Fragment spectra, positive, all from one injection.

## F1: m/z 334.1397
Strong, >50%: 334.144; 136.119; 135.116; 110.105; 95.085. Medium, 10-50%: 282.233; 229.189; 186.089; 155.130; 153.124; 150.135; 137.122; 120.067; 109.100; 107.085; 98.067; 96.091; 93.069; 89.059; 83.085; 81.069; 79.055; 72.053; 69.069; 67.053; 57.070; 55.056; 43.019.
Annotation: Low-mass fragments fit 135.116 C10H15+, 109.100 C8H13+, 107.085 C8H11+, 95.085 C7H11+, 83.085 C6H11+, 81.069 C6H9+, 69.069 C5H9+, 57.070 C4H9+. No confident formula. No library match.

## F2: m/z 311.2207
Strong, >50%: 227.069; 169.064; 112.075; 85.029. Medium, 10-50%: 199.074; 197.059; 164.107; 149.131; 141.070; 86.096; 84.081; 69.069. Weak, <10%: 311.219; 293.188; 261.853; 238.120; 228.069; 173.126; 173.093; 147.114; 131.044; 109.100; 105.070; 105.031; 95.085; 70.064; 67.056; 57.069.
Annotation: Low-mass fragments fit 105.070 C8H9+, 86.096 C5H12N+, 84.081 C5H10N+, 69.069 C5H9+. Possible markers: 86.096 (leucine or isoleucine immonium). No confident formula. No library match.

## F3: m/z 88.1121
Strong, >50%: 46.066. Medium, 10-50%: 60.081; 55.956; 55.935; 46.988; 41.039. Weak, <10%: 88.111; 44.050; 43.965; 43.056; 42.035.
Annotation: Precursor loses C2H4 to 60.081, C3H6 to 46.066. Low-mass fragments fit 60.081 C3H10N+. No confident formula. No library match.

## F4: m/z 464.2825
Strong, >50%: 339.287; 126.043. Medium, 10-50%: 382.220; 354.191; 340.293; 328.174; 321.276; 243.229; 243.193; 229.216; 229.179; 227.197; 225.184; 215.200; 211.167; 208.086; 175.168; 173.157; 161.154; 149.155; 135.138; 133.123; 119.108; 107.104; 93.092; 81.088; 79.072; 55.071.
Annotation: Low-mass fragments fit 161.154 C9H21O2+, 133.123 C7H17O2+. No confident formula. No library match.

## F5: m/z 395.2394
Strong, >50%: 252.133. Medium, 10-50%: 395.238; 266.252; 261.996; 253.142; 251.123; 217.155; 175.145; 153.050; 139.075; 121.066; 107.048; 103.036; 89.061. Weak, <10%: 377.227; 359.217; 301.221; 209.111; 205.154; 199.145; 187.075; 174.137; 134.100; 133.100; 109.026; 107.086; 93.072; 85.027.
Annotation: Best ion formula, uncertain: C20H36NaO6+.
Fragment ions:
  395.238: C20H36NaO6+ precursor
  253.142: C14H21O4+
  217.155: C13H22NaO+
  187.075: C12H11O2+
  139.075: C8H11O2+
  109.026: C4H6NaO2+
  107.086: C8H11+
  107.048: C7H7O+
  85.027: C4H5O2+

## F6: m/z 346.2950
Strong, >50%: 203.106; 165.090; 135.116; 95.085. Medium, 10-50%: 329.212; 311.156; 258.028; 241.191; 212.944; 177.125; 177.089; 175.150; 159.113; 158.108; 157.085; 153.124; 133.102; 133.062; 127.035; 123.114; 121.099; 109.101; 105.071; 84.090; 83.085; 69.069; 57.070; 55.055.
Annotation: Low-mass fragments fit 135.116 C10H15+, 109.101 C8H13+, 95.085 C7H11+, 83.085 C6H11+, 69.069 C5H9+, 57.070 C4H9+, 55.055 C4H7+. No confident formula. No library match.

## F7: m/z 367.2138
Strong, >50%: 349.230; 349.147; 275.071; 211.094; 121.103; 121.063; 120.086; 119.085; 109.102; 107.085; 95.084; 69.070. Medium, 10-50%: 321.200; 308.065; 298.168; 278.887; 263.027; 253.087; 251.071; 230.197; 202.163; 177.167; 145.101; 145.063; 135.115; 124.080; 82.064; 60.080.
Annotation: Low-mass fragments fit 145.101 C11H13+, 119.085 C9H11+, 109.102 C8H13+, 107.085 C8H11+, 82.064 C5H8N+, 69.070 C5H9+. No confident formula. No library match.

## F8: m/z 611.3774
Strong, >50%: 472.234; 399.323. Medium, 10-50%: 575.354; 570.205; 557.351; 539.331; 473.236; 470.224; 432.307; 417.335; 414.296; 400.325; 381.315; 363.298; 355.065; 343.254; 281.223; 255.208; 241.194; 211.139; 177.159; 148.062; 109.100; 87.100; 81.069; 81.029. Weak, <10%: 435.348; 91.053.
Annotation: Ion formula C33H55O10+; adduct and structure open.

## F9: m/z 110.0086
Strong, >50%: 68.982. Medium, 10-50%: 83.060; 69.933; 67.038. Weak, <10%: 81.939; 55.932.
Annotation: Reads as inorganic or metal-containing ion.

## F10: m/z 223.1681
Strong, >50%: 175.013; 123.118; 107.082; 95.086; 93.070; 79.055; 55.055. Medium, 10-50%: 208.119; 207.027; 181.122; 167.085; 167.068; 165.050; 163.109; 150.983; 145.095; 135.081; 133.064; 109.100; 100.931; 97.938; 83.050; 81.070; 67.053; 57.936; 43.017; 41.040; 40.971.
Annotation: Ion formula C14H23O2+; adduct and structure open. Much of the strong signal is not assigned to this ion.

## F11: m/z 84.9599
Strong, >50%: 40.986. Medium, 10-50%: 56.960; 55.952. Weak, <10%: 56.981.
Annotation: Reads as inorganic or metal-containing ion.

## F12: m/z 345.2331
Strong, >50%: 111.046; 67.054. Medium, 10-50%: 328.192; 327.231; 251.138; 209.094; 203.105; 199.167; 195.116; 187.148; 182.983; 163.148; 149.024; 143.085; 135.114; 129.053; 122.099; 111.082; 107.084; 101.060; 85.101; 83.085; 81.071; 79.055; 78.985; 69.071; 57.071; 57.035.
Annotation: Low-mass fragments fit 163.148 C12H19+, 143.085 C11H11+, 101.060 C5H9O2+, 85.101 C6H13+, 83.085 C6H11+, 67.054 C5H7+. No confident formula. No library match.

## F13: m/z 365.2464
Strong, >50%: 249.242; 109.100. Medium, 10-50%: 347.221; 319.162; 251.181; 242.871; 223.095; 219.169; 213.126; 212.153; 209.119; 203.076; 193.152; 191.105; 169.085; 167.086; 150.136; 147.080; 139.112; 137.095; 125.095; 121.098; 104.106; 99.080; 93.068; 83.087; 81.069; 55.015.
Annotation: Low-mass fragments fit 139.112 C9H15O+, 109.100 C8H13+, 104.106 C5H14NO+, 99.080 C6H11O+, 81.069 C6H9+. Possible markers: 104.106 (choline). No confident formula. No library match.

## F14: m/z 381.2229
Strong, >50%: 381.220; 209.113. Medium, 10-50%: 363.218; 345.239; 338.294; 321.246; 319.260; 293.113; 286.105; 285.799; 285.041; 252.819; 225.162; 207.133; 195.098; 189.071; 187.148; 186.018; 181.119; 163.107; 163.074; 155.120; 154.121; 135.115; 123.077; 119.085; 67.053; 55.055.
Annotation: Low-mass fragments fit 163.107 C6H15N2O3+, 119.085 C9H11+, 67.053 C5H7+. No confident formula. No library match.

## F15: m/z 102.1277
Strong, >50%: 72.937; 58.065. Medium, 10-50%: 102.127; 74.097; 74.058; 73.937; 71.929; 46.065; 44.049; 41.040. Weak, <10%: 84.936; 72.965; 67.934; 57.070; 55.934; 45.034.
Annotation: [M+H]+ of C6H15N; best candidate, uncertain: Triethylamine, CCN(CC)CC.
Possible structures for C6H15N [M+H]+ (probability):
  Triethylamine, CCN(CC)CC (0.60)
  none of these (0.40)
Fragment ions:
  102.127: C6H16N+ precursor
  74.097: C4H12N+ (C2H4 lost)
  58.065: C3H8N+ (C3H8 lost)
  57.070: C4H9+ (C2H7N lost)
  46.065: C2H8N+ (C4H8 lost)
  44.049: C2H6N+ (C4H10 lost)

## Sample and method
Species: Homo sapiens
Instrument: 6545 Q-TOF LC/MS
Study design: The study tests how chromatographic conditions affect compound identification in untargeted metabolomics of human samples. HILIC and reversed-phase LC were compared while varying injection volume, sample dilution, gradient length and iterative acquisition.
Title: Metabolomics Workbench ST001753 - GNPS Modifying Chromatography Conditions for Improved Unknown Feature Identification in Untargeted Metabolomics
Keywords: GNPS
